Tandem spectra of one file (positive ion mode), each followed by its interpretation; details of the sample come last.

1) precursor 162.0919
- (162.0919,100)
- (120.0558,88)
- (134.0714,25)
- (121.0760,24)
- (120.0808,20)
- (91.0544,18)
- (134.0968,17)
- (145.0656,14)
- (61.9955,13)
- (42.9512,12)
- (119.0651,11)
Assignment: C10H12NO+; most likely C10H11NO as [M+H]+. No structure assigned. CE 40.

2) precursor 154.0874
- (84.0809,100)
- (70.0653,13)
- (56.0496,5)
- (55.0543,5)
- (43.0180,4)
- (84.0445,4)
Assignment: C8H12NO2+; most likely C8H11NO2 as [M+H]+. No structure assigned. CE 80.
Fragment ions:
- m/z 84.0809 C5H10N+
- m/z 84.0445 C4H6NO+
- m/z 70.0653 C4H8N+
- m/z 56.0496 C3H6N+
- m/z 55.0543 C4H7+
- m/z 43.0180 C2H3O+

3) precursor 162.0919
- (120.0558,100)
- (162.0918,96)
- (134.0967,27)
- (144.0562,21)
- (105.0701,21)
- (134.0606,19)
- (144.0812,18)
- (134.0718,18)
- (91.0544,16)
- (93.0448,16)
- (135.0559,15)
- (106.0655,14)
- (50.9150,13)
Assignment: C10H12NO+; most likely C10H11NO as [M+H]+. No structure assigned. CE 40.

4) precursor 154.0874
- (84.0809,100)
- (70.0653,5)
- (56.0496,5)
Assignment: The ion is C8H12NO2+. CE 80.
Fragment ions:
- m/z 84.0809 C5H10N+
- m/z 70.0653 C4H8N+
- m/z 56.0496 C3H6N+
Structure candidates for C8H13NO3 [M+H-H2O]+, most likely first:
- 1-acetylpiperidine-2-carboxylic acid, CC(=O)N1CCCCC1C(=O)O 0.21
- other 0.79

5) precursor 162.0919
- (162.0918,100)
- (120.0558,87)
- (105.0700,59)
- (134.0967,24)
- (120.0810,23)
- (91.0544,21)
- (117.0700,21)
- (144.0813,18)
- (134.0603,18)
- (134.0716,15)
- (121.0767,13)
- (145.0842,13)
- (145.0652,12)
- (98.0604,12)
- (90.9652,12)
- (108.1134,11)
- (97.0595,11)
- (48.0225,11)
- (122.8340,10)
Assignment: C10H12NO+; most likely C10H11NO as [M+H]+. No structure assigned. CE 40.
Fragment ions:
- m/z 162.0918 precursor
- m/z 145.0652 C10H9O+
- m/z 144.0813 C10H10N+
- m/z 134.0967 C9H12N+
- m/z 134.0603 C8H8NO+
- m/z 120.0810 C8H10N+
- m/z 117.0700 C9H9+
- m/z 105.0700 C8H9+
- m/z 98.0604 C5H8NO+
- m/z 91.0544 C7H7+

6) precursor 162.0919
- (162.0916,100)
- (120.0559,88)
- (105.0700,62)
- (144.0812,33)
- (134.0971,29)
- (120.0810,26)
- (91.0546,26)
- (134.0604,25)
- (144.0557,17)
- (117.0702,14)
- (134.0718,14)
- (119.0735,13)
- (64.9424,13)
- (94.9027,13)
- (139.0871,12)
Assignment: C10H12NO+; most likely C10H11NO as [M+H]+. No structure assigned. CE 40.
Fragment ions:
- m/z 162.0916 precursor
- m/z 144.0812 C10H10N+
- m/z 134.0971 C9H12N+
- m/z 134.0604 C8H8NO+
- m/z 120.0810 C8H10N+
- m/z 119.0735 C8H9N+•
- m/z 117.0702 C9H9+
- m/z 105.0700 C8H9+
- m/z 91.0546 C7H7+

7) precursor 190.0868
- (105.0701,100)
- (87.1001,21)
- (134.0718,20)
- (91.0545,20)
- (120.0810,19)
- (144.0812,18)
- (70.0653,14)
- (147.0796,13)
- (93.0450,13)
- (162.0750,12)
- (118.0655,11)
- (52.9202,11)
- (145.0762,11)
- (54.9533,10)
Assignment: C11H12NO2+; most likely C11H11NO2 as [M+H]+. No structure assigned. CE 60.
Fragment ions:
- m/z 144.0812 C10H10N+
- m/z 120.0810 C8H10N+
- m/z 118.0655 C8H8N+
- m/z 105.0701 C8H9+
- m/z 91.0545 C7H7+
- m/z 70.0653 C4H8N+

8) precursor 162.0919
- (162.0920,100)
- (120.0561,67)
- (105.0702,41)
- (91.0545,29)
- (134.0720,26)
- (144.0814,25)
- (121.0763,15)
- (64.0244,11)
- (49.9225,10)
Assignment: C10H12NO+; most likely C10H11NO as [M+H]+. No structure assigned. CE 40.
Fragment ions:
- m/z 162.0920 precursor
- m/z 144.0814 C10H10N+
- m/z 134.0720 C9H10O+•
- m/z 105.0702 C8H9+
- m/z 91.0545 C7H7+

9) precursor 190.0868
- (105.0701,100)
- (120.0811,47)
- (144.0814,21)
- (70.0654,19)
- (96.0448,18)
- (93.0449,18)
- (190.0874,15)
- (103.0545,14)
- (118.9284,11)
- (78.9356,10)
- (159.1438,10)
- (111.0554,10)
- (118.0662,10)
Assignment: C11H12NO2+; most likely C11H11NO2 as [M+H]+. No structure assigned. CE 60.
Fragment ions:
- m/z 190.0874 precursor
- m/z 144.0814 C10H10N+
- m/z 120.0811 C8H10N+
- m/z 118.0662 C8H8N+
- m/z 105.0701 C8H9+
- m/z 103.0545 C8H7+
- m/z 96.0448 C5H6NO+
- m/z 70.0654 C4H8N+

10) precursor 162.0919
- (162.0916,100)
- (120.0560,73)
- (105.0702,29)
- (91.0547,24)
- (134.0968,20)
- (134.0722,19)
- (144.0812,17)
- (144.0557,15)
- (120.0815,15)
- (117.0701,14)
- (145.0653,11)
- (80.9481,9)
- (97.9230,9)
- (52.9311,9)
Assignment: C10H12NO+; most likely C10H11NO as [M+H]+. No structure assigned. CE 40.
Fragment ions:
- m/z 162.0916 precursor
- m/z 145.0653 C10H9O+
- m/z 144.0812 C10H10N+
- m/z 134.0968 C9H12N+
- m/z 134.0722 C9H10O+•
- m/z 120.0815 C8H10N+
- m/z 117.0701 C9H9+
- m/z 105.0702 C8H9+
- m/z 91.0547 C7H7+

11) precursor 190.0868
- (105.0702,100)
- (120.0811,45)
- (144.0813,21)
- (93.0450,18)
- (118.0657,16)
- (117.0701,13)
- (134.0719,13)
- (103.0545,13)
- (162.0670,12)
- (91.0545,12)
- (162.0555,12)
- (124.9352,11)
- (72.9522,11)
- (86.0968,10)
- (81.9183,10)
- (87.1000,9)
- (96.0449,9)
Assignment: C11H12NO2+; most likely C11H11NO2 as [M+H]+. No structure assigned. CE 60.
Fragment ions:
- m/z 162.0670 C10H10O2+•
- m/z 162.0555 C9H8NO2+
- m/z 144.0813 C10H10N+
- m/z 120.0811 C8H10N+
- m/z 118.0657 C8H8N+
- m/z 117.0701 C9H9+
- m/z 105.0702 C8H9+
- m/z 103.0545 C8H7+
- m/z 96.0449 C5H6NO+
- m/z 91.0545 C7H7+

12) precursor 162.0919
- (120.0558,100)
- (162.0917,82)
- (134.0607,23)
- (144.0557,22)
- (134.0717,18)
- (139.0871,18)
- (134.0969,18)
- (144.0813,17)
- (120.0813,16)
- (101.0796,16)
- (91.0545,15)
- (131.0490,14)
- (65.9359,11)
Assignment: C10H12NO+; most likely C10H11NO as [M+H]+. No structure assigned. CE 40.

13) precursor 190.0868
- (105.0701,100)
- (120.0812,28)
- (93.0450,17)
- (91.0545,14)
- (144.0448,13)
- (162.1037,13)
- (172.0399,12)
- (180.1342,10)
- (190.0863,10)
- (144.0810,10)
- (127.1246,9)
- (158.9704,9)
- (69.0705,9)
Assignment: C11H12NO2+; most likely C11H11NO2 as [M+H]+. No structure assigned. A better scan would help confirm this. CE 60.
Fragment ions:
- m/z 190.0863 precursor
- m/z 144.0810 C10H10N+
- m/z 144.0448 C9H6NO+
- m/z 120.0812 C8H10N+
- m/z 105.0701 C8H9+
- m/z 91.0545 C7H7+
- m/z 69.0705 C5H9+

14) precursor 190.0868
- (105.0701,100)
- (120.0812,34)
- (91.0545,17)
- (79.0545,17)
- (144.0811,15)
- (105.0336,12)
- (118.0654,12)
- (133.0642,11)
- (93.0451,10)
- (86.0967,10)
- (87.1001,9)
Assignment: C11H12NO2+; most likely C11H11NO2 as [M+H]+. No structure assigned. CE 60.
Fragment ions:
- m/z 144.0811 C10H10N+
- m/z 133.0642 C9H9O+
- m/z 120.0812 C8H10N+
- m/z 118.0654 C8H8N+
- m/z 105.0701 C8H9+
- m/z 105.0336 C7H5O+
- m/z 91.0545 C7H7+
- m/z 79.0545 C6H7+

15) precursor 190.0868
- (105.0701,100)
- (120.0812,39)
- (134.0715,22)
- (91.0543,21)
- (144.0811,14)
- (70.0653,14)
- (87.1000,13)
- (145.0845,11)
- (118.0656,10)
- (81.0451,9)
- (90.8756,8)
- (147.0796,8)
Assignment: C11H12NO2+; most likely C11H11NO2 as [M+H]+. No structure assigned. CE 60.
Fragment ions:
- m/z 144.0811 C10H10N+
- m/z 120.0812 C8H10N+
- m/z 118.0656 C8H8N+
- m/z 105.0701 C8H9+
- m/z 91.0543 C7H7+
- m/z 70.0653 C4H8N+

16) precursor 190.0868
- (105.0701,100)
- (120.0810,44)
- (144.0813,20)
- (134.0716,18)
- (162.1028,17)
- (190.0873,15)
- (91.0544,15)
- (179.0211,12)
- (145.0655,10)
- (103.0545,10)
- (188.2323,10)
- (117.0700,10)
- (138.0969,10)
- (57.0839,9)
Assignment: C11H12NO2+; most likely C11H11NO2 as [M+H]+. No structure assigned. CE 60.
Fragment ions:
- m/z 190.0873 precursor
- m/z 145.0655 C10H9O+
- m/z 144.0813 C10H10N+
- m/z 120.0810 C8H10N+
- m/z 117.0700 C9H9+
- m/z 105.0701 C8H9+
- m/z 103.0545 C8H7+
- m/z 91.0544 C7H7+

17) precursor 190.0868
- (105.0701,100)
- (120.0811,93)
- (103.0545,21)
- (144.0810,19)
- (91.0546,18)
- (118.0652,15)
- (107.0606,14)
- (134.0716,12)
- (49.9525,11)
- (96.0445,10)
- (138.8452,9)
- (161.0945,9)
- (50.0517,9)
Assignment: C11H12NO2+; most likely C11H11NO2 as [M+H]+. No structure assigned. CE 60.
Fragment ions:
- m/z 144.0810 C10H10N+
- m/z 120.0811 C8H10N+
- m/z 118.0652 C8H8N+
- m/z 105.0701 C8H9+
- m/z 103.0545 C8H7+
- m/z 96.0445 C5H6NO+
- m/z 91.0546 C7H7+

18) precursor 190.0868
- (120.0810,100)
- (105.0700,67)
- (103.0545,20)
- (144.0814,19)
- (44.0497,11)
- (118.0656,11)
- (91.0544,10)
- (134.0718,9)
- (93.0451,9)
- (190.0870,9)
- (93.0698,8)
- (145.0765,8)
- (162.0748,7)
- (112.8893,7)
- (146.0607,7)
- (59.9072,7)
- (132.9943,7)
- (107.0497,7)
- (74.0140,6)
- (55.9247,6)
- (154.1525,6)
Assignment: C11H12NO2+; most likely C11H11NO2 as [M+H]+. No structure assigned. CE 60.
Fragment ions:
- m/z 190.0870 precursor
- m/z 146.0607 C9H8NO+
- m/z 144.0814 C10H10N+
- m/z 120.0810 C8H10N+
- m/z 118.0656 C8H8N+
- m/z 107.0497 C7H7O+
- m/z 105.0700 C8H9+
- m/z 103.0545 C8H7+
- m/z 93.0698 C7H9+
- m/z 91.0544 C7H7+
- m/z 44.0497 C2H6N+

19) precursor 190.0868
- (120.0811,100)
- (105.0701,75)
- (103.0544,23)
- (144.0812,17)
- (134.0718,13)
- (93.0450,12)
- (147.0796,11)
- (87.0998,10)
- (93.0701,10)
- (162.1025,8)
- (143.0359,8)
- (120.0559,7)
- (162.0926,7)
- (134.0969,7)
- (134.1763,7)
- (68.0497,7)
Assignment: C11H12NO2+; most likely C11H11NO2 as [M+H]+. No structure assigned. CE 60.
Fragment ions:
- m/z 162.0926 C10H12NO+
- m/z 144.0812 C10H10N+
- m/z 134.0969 C9H12N+
- m/z 120.0811 C8H10N+
- m/z 105.0701 C8H9+
- m/z 103.0544 C8H7+
- m/z 93.0701 C7H9+
- m/z 68.0497 C4H6N+

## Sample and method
Organism: Bacteroides uniformis
Instrument: Thermo Orbitrap Exploris 480
Preparation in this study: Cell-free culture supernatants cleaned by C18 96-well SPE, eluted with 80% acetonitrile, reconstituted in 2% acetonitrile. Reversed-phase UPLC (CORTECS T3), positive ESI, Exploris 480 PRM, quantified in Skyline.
Material: culture supernatant
Medium: tryptic soy broth
Strain: strain C3
This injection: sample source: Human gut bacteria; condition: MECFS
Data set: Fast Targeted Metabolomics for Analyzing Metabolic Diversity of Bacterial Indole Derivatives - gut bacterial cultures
